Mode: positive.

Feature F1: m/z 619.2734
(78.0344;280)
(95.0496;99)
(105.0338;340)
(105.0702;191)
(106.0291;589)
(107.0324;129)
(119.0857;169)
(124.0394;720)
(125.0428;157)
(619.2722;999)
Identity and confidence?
By mass alone: 124.0394 C6H6NO2+, 119.0857 C9H11+, 105.0702 C8H9+, 95.0496 C6H7O+, 78.0344 C5H4N+. CE 27.5.

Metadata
Source given for the study: Scutellaria barbata
MS platform: Q Exactive
Title: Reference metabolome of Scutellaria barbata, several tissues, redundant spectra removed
